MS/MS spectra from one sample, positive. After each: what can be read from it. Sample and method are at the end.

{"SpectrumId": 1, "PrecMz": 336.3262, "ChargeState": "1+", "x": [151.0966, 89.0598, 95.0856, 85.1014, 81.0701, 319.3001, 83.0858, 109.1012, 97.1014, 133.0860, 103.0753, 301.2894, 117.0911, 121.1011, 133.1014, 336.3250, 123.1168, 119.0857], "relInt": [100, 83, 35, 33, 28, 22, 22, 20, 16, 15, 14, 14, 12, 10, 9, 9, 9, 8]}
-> Composition C22H42NO+; not identified further. This scan alone may not settle the call. Some main peaks are unassigned, so the spectrum may be mixed. It comes off at 10.9 min.

{"SpectrumId": 2, "PrecMz": 468.3898, "ChargeState": "1+", "x": [89.0598, 133.0860, 451.3630, 85.1013, 177.1122, 283.1750, 257.2476, 97.1012, 301.2733, 117.0911], "relInt": [100, 52, 21, 18, 16, 14, 8, 4, 4, 4], "ann": ["", "", "C24H51O7+ (loss of NH3)", "C6H13+", "", "C12H27O7+", "C16H33O2+", "C7H13+", "", ""]}
-> Ion C24H54NO7+, likely [M+NH4]+ of C24H50O7; structure open. (p = 0.82). It comes off at 10.9 min.
Chance of each structure for C24H50O7 [M+NH4]+: Hexaethylene glycol monododecyl ether, CCCCCCCCCCCCOCCOCCOCCOCCOCCOCCO (0.38); CCCCCCCCCCC(C)OCCOCCOCCOCCOCCOCCO (in silico) (0.05); other (0.57)

{"SpectrumId": 3, "PrecMz": 424.3635, "ChargeState": "1+", "x": [89.0598, 133.0860, 407.3369, 239.1490, 85.1013, 177.1122, 257.2475, 151.0966, 97.1013, 195.1228], "relInt": [100, 54, 26, 19, 17, 11, 5, 4, 4, 3], "ann": ["", "", "C22H47O6+ (loss of NH3)", "C10H23O6+", "C6H13+", "", "", "C6H15O4+", "", ""]}
-> [M+NH4]+ of C22H46O6; probably Laureth-5, CCCCCCCCCCCCOCCOCCOCCOCCOCCO or a near isomer. (p = 0.82). It comes off at 10.9 min.
Chance of each structure for C22H46O6 [M+NH4]+: Laureth-5, CCCCCCCCCCCCOCCOCCOCCOCCOCCO (0.82); other (0.18)

{"SpectrumId": 4, "PrecMz": 380.3374, "ChargeState": "1+", "x": [89.0598, 133.0860, 363.3109, 195.1228, 85.1013, 177.1122, 107.0703, 151.0966, 257.2476], "relInt": [100, 43, 39, 34, 16, 11, 6, 6, 4], "ann": ["", "", "C20H43O5+ (loss of NH3)", "C8H19O5+", "C6H13+", "", "C4H11O3+", "C6H15O4+", ""]}
-> [M+NH4]+ of C20H42O5; probably 3,6,9,12-Tetraoxatetracosan-1-ol, CCCCCCCCCCCCOCCOCCOCCOCCO or a near isomer. (p = 0.83). It comes off at 10.9 min.
Chance of each structure for C20H42O5 [M+NH4]+: 3,6,9,12-Tetraoxatetracosan-1-ol, CCCCCCCCCCCCOCCOCCOCCOCCO (0.83); 2-[2-[2-[2-(3-methylundecoxy)ethoxy]ethoxy]ethoxy]ethanol, CCCCCCCCC(C)CCOCCOCCOCCOCCO (0.06); other (0.11)

{"SpectrumId": 5, "PrecMz": 336.3110, "ChargeState": "1+", "x": [89.0598, 151.0966, 133.0860, 319.2829, 85.1013, 95.0856, 81.0701, 109.1012, 83.0857, 97.1013, 301.2887, 107.0704, 123.1168, 121.1012, 111.1169, 135.1169, 133.1007, 147.1168], "relInt": [100, 68, 30, 19, 17, 16, 15, 10, 10, 10, 9, 6, 6, 6, 4, 4, 4, 4], "ann": ["", "C6H15O4+", "", "", "C6H13+", "C7H11+", "C6H9+", "C8H13+", "C6H11+", "C7H13+", "", "C4H11O3+", "C9H15+", "C9H13+", "C8H15+", "C10H15+", "C10H13+", ""]}
-> [M+NH4]+ of C18H38O4; a weak lead is Triethylene Glycol Monododecyl Ether, CCCCCCCCCCCCOCCOCCOCCO or something close to it. (p = 0.70). It comes off at 10.9 min.
Chance of each structure for C18H38O4 [M+NH4]+: Triethylene Glycol Monododecyl Ether, CCCCCCCCCCCCOCCOCCOCCO (0.70); other (0.30)

{"SpectrumId": 6, "PrecMz": 408.2722, "ChargeState": "1+", "x": [408.2724, 149.0235, 150.0268, 195.1232, 161.0807, 327.2430, 111.0439, 390.3376, 99.0807, 143.0706, 167.0342, 89.0598, 162.0844, 111.1170, 85.0649, 112.0475, 115.0756, 251.0472], "relInt": [100, 40, 20, 4, 4, 4, 4, 3, 3, 3, 3, 3, 3, 3, 2, 2, 2, 2], "ann": ["precursor", "C8H5O3+", "", "C8H19O5+", "C7H13O4+", "", "C6H7O2+", "", "C6H11O+", "C7H11O3+", "C8H7O4+", "", "", "C8H15+", "C5H9O+", "", "C6H11O2+", ""]}
-> Ion formula probably C21H39NNaO5+. This scan alone may not settle the call. (p = 0.71). It comes off at 10.9 min.

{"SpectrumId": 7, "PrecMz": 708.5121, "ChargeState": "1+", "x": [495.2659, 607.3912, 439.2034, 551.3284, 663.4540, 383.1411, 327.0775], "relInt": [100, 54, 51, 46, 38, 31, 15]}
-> Losses from the precursor: C2H7N to 663.4540. Formula candidates: C44H71NO4P+ 0.15. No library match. It comes off at 11.0 min.

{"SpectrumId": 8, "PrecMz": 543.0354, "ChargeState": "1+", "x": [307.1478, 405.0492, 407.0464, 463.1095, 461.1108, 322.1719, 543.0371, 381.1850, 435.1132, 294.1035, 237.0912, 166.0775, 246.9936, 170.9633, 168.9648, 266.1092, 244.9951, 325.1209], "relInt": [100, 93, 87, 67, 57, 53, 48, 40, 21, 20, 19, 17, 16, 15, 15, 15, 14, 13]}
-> No formula scored well. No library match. It comes off at 11.0 min.

{"SpectrumId": 9, "PrecMz": 300.2895, "ChargeState": "1+", "x": [103.0390, 300.2891, 283.2628, 89.0595, 258.2803, 282.2790, 283.1754, 133.0859, 95.0857, 85.1014, 272.2942, 87.0444, 90.0549, 268.2635, 109.1013, 273.0704, 81.0699], "relInt": [100, 87, 49, 32, 25, 19, 18, 16, 15, 14, 14, 6, 5, 4, 4, 4, 4], "ann": ["", "precursor", "C18H35O2+ (loss of NH3)", "", "C16H36NO+ (loss of C2H2O)", "C18H36NO+ (loss of H2O)", "", "", "C7H11+", "C6H13+", "C17H38NO+ (loss of CO)", "C4H7O2+", "C3H8NO2+", "C17H34NO+ (loss of CH4O)", "", "", ""]}
-> Composition C18H38NO2+; not identified further. Possibly formed in the source. (p = 0.98). It comes off at 11.0 min.

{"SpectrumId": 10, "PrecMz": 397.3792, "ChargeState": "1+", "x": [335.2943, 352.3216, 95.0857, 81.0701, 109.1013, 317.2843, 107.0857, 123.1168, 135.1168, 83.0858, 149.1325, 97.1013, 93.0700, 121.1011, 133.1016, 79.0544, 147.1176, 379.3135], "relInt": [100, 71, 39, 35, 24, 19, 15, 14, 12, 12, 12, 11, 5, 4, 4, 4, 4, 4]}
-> Losses from the precursor: C2H7N to 352.3216. By mass alone: 149.1325 C11H17+, 135.1168 C10H15+, 123.1168 C9H15+, 109.1013 C8H13+, 107.0857 C8H11+, 97.1013 C7H13+, 95.0857 C7H11+, 83.0858 C6H11+, 81.0701 C6H9+. Formula candidates: C24H49N2O2+ 0.15. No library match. It comes off at 11.0 min.

{"SpectrumId": 11, "PrecMz": 680.4810, "ChargeState": "1+", "x": [495.2660, 439.2034, 551.3285, 607.3912, 383.1409, 663.4538, 327.0779], "relInt": [100, 64, 51, 50, 40, 29, 18], "ann": ["C30H40O4P+", "C26H32O4P+", "C34H48O4P+", "C38H56O4P+ (loss of C4H11N)", "C22H24O4P+", "C42H64O4P+ (loss of NH3)", "C18H16O4P+"]}
-> [M+NH4]+ of C42H63O4P, probably Tris(2,4-di-tert-butylphenyl)phosphate, CC(C)(C)c1ccc(OP(=O)(Oc2ccc(C(C)(C)C)cc2C(C)(C)C)Oc2ccc(C(C)(C)C)cc2C(C)(C)C)c(C(C)(C)C)c1. (p = 0.84). It comes off at 11.1 min.
Chance of each structure for C42H63O4P [M+NH4]+: Tris(2,4-di-tert-butylphenyl)phosphate, CC(C)(C)c1ccc(OP(=O)(Oc2ccc(C(C)(C)C)cc2C(C)(C)C)Oc2ccc(C(C)(C)C)cc2C(C)(C)C)c(C(C)(C)C)c1 (0.84); other (0.16)

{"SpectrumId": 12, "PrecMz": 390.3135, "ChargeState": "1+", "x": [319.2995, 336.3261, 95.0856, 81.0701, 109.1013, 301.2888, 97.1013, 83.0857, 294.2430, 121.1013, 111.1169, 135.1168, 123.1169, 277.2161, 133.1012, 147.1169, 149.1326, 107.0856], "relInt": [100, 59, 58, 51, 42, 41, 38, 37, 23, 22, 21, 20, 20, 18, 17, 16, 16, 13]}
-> By mass alone: 149.1326 C11H17+, 147.1169 C11H15+, 135.1168 C10H15+, 133.1012 C10H13+, 123.1169 C9H15+, 121.1013 C9H13+, 111.1169 C8H15+, 109.1013 C8H13+, 107.0856 C8H11+, 97.1013 C7H13+, 95.0856 C7H11+, 83.0857 C6H11+, 81.0701 C6H9+. No formula scored well. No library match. It comes off at 11.1 min.

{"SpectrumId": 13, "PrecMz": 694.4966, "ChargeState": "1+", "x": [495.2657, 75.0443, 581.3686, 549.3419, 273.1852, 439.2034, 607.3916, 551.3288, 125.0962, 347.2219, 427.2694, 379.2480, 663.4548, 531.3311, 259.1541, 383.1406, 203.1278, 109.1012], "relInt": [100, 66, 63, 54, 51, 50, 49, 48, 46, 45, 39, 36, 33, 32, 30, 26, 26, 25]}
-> Losses from the precursor: CH5N to 663.4548. By mass alone: 125.0962 C8H13O+, 109.1012 C8H13+, 75.0443 C3H7O2+. No formula scored well. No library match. It comes off at 11.1 min.

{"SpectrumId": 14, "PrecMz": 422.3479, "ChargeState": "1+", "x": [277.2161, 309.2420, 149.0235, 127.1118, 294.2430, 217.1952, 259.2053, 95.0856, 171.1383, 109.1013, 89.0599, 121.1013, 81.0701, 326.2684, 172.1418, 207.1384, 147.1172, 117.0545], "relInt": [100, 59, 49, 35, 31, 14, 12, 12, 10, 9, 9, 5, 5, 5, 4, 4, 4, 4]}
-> Ion formula probably C22H48NO6+. This scan alone may not settle the call. It comes off at 11.1 min.

{"SpectrumId": 15, "PrecMz": 350.3268, "ChargeState": "1+", "x": [89.0598, 151.0966, 133.0859, 85.1013, 333.3011, 107.0704], "relInt": [100, 87, 24, 20, 19, 7], "ann": ["", "C6H15O4+", "", "C6H13+", "C19H41O4+ (loss of NH3)", "C4H11O3+"]}
-> [M+NH4]+ of C19H40O4; a weak lead is 2-[2-(2-tridecoxyethoxy)ethoxy]ethanol, CCCCCCCCCCCCCOCCOCCOCCO or something close to it. (p = 0.56). It comes off at 11.1 min.
Chance of each structure for C19H40O4 [M+NH4]+: 2-[2-(2-tridecoxyethoxy)ethoxy]ethanol, CCCCCCCCCCCCCOCCOCCOCCO (0.56); 2-[2-[2-(11-methyldodecoxy)ethoxy]ethoxy]ethanol, CC(C)CCCCCCCCCCOCCOCCOCCO (0.07); other (0.37)

{"SpectrumId": 16, "PrecMz": 356.3163, "ChargeState": "1+", "x": [338.3416, 321.3149, 97.1012, 83.0857, 303.3044, 95.0856, 135.1167, 111.1169, 81.0700, 121.1011, 109.1012, 149.1325, 114.0915, 123.1168, 97.0648, 107.0855, 100.0758, 111.0808], "relInt": [100, 33, 27, 26, 23, 21, 19, 16, 15, 15, 14, 14, 13, 9, 9, 8, 8, 8], "ann": ["", "", "C7H13+", "C6H11+", "", "C7H11+", "C10H15+", "C8H15+", "C6H9+", "C9H13+", "C8H13+", "C11H17+", "", "C9H15+", "C6H9O+", "C8H11+", "", "C7H11O+"]}
-> Composition C21H42NO3+; not identified further. This scan alone may not settle the call. (p = 0.94). It comes off at 11.1 min.

{"SpectrumId": 17, "PrecMz": 604.3849, "ChargeState": "1+", "x": [177.1275, 263.1642, 207.1017, 87.0442, 121.0648, 163.0755, 219.1382, 385.2596, 125.0963, 97.1012], "relInt": [100, 56, 52, 32, 17, 10, 7, 5, 5, 3], "ann": ["C12H17O+ (piece *Cc1cc(C)c(O)c(C(C)(C)C)c1)", "C16H23O3+ (piece *CCOC(=O)CCc1cc(C)c(O)c(C(C)(C)C)c1)", "C12H15O3+", "C4H7O2+", "C8H9O+", "C10H11O2+", "C14H19O2+ (piece *C(=O)CCc1cc(C)c(O)c(C(C)(C)C)c1)", "C21H37O6+", "C8H13O+", ""]}
-> [M+NH4]+ of C34H50O8, probably Cc1cc(CCC(=O)OCCOCCOCCOC(=O)CCc2cc(C)c(O)c(C(C)(C)C)c2)cc(C(C)(C)C)c1O. (p = 0.84). It comes off at 11.2 min.
Chance of each structure for C34H50O8 [M+NH4]+: Cc1cc(CCC(=O)OCCOCCOCCOC(=O)CCc2cc(C)c(O)c(C(C)(C)C)c2)cc(C(C)(C)C)c1O (0.84); other (0.16)

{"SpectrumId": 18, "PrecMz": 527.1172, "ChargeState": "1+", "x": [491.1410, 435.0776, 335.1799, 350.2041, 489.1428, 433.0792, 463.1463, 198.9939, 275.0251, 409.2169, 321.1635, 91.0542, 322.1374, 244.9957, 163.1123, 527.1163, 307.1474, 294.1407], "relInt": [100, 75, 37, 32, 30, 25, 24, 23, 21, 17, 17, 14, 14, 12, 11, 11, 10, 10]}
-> Losses from the precursor: HCl to 491.1410. By mass alone: 163.1123 C11H15O+, 91.0542 C7H7+. No formula scored well. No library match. It comes off at 11.2 min.

{"SpectrumId": 19, "PrecMz": 408.3324, "ChargeState": "1+", "x": [117.0547, 376.2707, 89.0597, 223.1183, 348.2755, 297.2397, 85.1015, 251.0441], "relInt": [100, 30, 12, 10, 9, 8, 8, 7], "ann": ["C5H9O3+", "", "", "C9H19O6+", "C18H38NO5+ (loss of C3H8O)", "", "C6H13+", ""]}
-> [M+NH4]+ of C21H42O6; a weak lead is methyl 2-[2-[2-(2-dodecoxyethoxy)ethoxy]ethoxy]acetate, CCCCCCCCCCCCOCCOCCOCCOCC(=O)OC or something close to it. (p = 0.69). It comes off at 11.2 min.
Chance of each structure for C21H42O6 [M+NH4]+: methyl 2-[2-[2-(2-dodecoxyethoxy)ethoxy]ethoxy]acetate, CCCCCCCCCCCCOCCOCCOCCOCC(=O)OC (0.69); other (0.31)

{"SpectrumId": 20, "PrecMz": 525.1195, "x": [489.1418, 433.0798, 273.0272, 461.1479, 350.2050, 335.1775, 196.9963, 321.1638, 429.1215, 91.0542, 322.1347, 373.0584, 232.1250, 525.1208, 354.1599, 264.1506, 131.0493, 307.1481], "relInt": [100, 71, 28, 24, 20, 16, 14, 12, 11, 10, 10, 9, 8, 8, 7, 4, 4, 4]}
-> Losses from the precursor: HCl to 489.1418. By mass alone: 91.0542 C7H7+. No formula scored well. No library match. It comes off at 11.2 min.

{"SpectrumId": 21, "PrecMz": 537.5355, "x": [282.2789, 281.2949, 299.3053, 310.3098, 254.2478, 537.5354, 309.3267], "relInt": [100, 29, 19, 11, 10, 7, 3], "ann": ["C18H36NO+", "C18H37N2+", "C18H39N2O+", "C20H40NO+", "C16H32NO+", "precursor", ""]}
-> [M+H]+ of C34H68N2O2; a weak lead is N-[2-(hexadecanoylamino)ethyl]hexadecanamide, CCCCCCCCCCCCCCCC(=O)NCCNC(=O)CCCCCCCCCCCCCCC or something close to it. (p = 0.57). It comes off at 11.2 min.
Chance of each structure for C34H68N2O2 [M+H]+: N-[2-(hexadecanoylamino)ethyl]hexadecanamide, CCCCCCCCCCCCCCCC(=O)NCCNC(=O)CCCCCCCCCCCCCCC (0.57); CCCCCCCCCCCCCCCCCC(=O)NCCNC(=O)CCCCCCCCCCCCC (in silico) (0.04); other (0.39)

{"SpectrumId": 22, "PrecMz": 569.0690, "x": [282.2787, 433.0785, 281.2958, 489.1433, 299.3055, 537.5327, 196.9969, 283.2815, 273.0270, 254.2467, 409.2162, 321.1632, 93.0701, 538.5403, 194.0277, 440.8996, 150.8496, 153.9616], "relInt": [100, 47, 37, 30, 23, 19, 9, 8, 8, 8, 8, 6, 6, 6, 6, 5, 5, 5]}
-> Ion formula probably C29H31Br2O2+. This scan alone may not settle the call. Some main peaks are unassigned, so the spectrum may be mixed. It comes off at 11.2 min.

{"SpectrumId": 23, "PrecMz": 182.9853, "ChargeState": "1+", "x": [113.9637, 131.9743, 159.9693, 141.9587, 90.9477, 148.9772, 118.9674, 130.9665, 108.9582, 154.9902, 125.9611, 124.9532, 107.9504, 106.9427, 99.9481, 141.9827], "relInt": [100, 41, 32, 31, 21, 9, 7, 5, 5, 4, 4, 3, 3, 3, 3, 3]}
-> Probably not a sample metabolite as such: iron adduct ion, FeC5H7N2O2+. (p = 0.91). It comes off at 11.2 min.

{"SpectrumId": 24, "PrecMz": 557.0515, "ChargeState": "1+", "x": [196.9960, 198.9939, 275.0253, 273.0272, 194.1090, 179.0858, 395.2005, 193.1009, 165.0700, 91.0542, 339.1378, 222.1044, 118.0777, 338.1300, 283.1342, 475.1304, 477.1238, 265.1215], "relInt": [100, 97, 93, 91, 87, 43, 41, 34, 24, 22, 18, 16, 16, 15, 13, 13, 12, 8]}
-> By mass alone: 91.0542 C7H7+. Possible markers: 91.0542 (benzyl or tropylium). No formula scored well. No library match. It comes off at 11.2 min.

{"SpectrumId": 25, "PrecMz": 476.3586, "ChargeState": "1+", "x": [299.2578, 441.3217, 111.0441, 217.1077, 95.0855, 143.0705, 129.0545, 115.0755, 109.1014, 81.0701, 161.0812, 83.0494, 185.0810, 83.0859, 85.1015], "relInt": [100, 66, 32, 17, 16, 13, 12, 12, 12, 11, 10, 9, 6, 5, 3], "ann": ["C18H35O3+", "C25H45O6+ (loss of H2O + NH3)", "C6H7O2+", "C10H17O5+", "C7H11+", "C7H11O3+", "C6H9O3+", "C6H11O2+", "C8H13+", "C6H9+", "C7H13O4+", "C5H7O+", "C9H13O4+", "C6H11+", ""]}
-> Ion formula probably C25H50NO7+. It comes off at 11.3 min.

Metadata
Source given for the study: environmental samples
Mass spectrometer: Q Exactive
Study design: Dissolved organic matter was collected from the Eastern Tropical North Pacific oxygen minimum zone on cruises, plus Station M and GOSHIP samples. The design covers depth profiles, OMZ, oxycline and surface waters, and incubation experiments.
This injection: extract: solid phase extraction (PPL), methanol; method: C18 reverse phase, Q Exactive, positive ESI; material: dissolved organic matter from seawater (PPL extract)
Data set: Lab ETNP 2017 and 2018
MassIVE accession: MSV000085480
